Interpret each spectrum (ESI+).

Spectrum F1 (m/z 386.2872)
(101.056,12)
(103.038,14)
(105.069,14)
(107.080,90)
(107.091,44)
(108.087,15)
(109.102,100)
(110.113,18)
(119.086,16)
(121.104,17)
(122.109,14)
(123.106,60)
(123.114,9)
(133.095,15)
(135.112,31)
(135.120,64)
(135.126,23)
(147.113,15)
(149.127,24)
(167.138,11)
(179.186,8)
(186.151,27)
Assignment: The ion is C21H40NO5+. Another ion of the same compound would help confirm this. Much of the strong signal is not assigned to this ion. RT = 1.5 min CE 20.

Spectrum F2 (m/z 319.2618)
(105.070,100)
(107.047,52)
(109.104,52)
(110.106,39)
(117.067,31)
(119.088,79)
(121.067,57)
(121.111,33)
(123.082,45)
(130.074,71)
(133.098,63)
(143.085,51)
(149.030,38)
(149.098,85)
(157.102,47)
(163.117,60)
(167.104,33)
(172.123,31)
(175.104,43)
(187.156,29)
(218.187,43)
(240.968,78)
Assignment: The ion is C21H35O2+. Much of the strong signal is not assigned to this ion. RT = 1.6 min CE 20.

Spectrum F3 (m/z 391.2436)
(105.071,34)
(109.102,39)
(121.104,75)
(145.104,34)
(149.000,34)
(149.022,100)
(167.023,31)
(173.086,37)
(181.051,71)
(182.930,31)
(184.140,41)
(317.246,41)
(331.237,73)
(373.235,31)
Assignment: The ion is C21H36NaO5+. Another ion of the same compound would help confirm this. RT = 1.5 min CE 20.

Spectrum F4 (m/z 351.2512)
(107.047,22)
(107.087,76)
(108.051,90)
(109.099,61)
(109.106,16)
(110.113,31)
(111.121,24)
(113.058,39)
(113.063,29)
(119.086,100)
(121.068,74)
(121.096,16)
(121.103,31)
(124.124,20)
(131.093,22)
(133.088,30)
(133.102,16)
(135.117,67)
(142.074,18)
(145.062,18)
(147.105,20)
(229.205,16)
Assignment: Ion formula probably C21H35O4+. Much of the strong signal is not assigned to this ion. RT = 1.5 min CE 20.

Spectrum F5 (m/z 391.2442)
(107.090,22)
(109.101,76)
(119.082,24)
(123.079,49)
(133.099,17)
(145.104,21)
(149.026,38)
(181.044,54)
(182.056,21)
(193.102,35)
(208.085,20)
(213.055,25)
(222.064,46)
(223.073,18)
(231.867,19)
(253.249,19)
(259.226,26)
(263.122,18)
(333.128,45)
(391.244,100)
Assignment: The ion is C21H36NaO5+. Another ion of the same compound would help confirm this. RT = 1.5 min CE 20.

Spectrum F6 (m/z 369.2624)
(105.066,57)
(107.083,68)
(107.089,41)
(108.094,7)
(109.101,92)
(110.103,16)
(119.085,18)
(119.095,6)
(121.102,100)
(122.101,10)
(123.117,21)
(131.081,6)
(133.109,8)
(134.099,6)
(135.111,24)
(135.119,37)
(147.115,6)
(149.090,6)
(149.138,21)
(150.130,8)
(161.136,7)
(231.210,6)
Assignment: The ion is C21H37O5+. Another ion of the same compound would help confirm this. Much of the strong signal is not assigned to this ion. RT = 1.5 min CE 20.

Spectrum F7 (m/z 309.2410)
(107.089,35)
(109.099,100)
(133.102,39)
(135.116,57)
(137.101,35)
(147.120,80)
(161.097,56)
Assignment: Ion formula probably C19H33O3+. This scan alone may not settle the call. Much of the strong signal is not assigned to this ion. RT = 1.5 min CE 20.

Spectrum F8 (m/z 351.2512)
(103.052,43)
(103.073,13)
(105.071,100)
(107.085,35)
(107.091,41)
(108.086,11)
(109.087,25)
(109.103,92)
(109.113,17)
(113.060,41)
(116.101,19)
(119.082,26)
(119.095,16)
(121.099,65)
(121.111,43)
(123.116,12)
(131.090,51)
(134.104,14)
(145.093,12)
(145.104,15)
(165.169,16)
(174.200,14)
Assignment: Ion formula probably C21H35O4+. Much of the strong signal is not assigned to this ion. RT = 1.5 min CE 20.

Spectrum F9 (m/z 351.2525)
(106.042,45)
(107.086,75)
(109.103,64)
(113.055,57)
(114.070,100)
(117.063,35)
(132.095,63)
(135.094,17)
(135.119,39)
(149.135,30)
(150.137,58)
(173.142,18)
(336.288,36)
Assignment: The ion is C21H35O4+. Another ion of the same compound would help confirm this. Much of the strong signal is not assigned to this ion. RT = 1.5 min CE 20.

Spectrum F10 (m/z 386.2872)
(105.071,20)
(107.085,73) (C8H11+)
(109.102,100) (C8H13+)
(119.075,10)
(119.083,14)
(119.089,13)
(121.101,26)
(123.113,20)
(123.123,17)
(131.090,12)
(135.117,73)
(135.130,9)
(136.123,14)
(149.127,28)
(151.157,11)
(163.131,20)
(189.159,15)
(249.226,11)
(281.057,12)
(291.230,11)
(327.061,18)
(351.244,12)
Assignment: Ion formula probably C21H40NO5+. RT = 1.5 min CE 20.

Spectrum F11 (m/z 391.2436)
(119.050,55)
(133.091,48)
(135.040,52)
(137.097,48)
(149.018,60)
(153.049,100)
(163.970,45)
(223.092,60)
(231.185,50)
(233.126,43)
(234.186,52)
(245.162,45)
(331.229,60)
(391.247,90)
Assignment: The ion is C21H36NaO5+. Another ion of the same compound would help confirm this. Much of the strong signal is not assigned to this ion. RT = 1.5 min CE 20.

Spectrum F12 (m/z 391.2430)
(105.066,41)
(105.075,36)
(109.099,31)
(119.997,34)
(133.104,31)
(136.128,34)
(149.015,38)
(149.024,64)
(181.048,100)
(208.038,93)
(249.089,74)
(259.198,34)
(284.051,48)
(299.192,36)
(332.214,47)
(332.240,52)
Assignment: The ion is C21H36NaO5+. Another ion of the same compound would help confirm this. RT = 1.5 min CE 20.

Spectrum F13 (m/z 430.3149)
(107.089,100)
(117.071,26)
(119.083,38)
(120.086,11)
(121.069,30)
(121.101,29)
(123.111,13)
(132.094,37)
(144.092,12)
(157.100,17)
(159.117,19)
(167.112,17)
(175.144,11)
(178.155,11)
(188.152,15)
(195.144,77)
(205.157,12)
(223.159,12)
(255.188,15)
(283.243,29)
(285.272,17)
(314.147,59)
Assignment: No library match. Formula: undetermined. Low-mass fragments fit 159.117 C12H15+. RT = 1.5 min CE 20.

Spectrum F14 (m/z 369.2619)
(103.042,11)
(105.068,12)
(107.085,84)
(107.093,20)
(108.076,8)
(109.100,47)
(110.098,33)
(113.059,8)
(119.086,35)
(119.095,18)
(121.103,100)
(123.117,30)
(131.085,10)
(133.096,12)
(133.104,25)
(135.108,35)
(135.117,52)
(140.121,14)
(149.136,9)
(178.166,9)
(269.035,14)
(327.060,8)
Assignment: The ion is C21H37O5+. Another ion of the same compound would help confirm this. Much of the strong signal is not assigned to this ion. RT = 1.5 min CE 20.

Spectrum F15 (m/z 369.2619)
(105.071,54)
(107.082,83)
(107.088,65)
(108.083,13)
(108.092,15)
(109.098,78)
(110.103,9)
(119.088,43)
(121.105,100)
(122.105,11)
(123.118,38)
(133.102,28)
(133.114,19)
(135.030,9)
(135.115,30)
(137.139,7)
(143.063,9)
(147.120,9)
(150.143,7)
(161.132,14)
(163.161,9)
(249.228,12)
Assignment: The ion is C21H37O5+. Much of the strong signal is not assigned to this ion. RT = 1.5 min CE 20.

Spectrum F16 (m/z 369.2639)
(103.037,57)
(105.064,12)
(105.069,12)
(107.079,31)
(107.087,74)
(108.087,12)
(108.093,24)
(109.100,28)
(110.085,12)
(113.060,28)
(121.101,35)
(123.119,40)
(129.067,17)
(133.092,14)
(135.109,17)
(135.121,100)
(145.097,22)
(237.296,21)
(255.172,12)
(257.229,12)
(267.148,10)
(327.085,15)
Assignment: Ion formula probably C21H37O5+. Another ion of the same compound would help confirm this. Much of the strong signal is not assigned to this ion. RT = 1.5 min CE 20.

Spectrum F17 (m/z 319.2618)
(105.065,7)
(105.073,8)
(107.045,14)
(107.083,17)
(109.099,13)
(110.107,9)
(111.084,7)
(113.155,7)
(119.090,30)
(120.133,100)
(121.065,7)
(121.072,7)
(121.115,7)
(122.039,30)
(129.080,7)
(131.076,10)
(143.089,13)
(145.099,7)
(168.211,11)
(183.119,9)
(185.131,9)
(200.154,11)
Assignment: Ion formula probably C21H35O2+. Much of the strong signal is not assigned to this ion. RT = 1.5 min CE 20.

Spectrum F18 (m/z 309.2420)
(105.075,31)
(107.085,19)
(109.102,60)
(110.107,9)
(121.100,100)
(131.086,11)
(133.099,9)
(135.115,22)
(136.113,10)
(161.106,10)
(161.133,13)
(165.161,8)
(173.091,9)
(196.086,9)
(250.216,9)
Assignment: Ion formula probably C19H33O3+. This scan alone may not settle the call. RT = 1.5 min CE 20.

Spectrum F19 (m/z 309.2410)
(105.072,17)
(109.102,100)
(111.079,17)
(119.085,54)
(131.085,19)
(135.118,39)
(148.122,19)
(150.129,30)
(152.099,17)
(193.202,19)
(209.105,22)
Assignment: Ion formula probably C19H33O3+. This scan alone may not settle the call. RT = 1.5 min CE 20.

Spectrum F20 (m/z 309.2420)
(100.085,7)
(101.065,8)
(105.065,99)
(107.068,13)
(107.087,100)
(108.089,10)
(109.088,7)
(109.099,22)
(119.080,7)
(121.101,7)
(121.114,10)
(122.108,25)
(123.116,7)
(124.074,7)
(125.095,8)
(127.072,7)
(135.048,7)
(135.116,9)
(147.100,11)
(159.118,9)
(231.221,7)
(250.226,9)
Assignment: Ion formula probably C19H33O3+. This scan alone may not settle the call. Much of the strong signal is not assigned to this ion. RT = 1.5 min CE 20.

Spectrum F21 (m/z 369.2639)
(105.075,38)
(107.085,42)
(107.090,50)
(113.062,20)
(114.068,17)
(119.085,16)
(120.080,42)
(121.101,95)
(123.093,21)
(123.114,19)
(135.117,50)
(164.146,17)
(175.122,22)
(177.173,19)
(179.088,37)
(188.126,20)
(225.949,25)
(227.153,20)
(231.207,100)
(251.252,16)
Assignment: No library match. Formula: undetermined. RT = 1.6 min CE 20.

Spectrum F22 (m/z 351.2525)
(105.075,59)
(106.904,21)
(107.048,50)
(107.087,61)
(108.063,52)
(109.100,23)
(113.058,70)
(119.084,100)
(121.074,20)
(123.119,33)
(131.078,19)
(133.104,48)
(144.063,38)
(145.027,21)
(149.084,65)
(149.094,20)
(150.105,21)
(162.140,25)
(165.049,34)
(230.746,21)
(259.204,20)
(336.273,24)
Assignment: The ion is C21H35O4+. Another ion of the same compound would help confirm this. Much of the strong signal is not assigned to this ion. RT = 1.5 min CE 20.

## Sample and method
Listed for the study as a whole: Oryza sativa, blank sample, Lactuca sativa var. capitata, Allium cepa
Instrument: Waters Xevo G2 Q-Tof
This injection: organism: Persea americana; tissue: fruit storage parenchyma(fruit flesh)
Study: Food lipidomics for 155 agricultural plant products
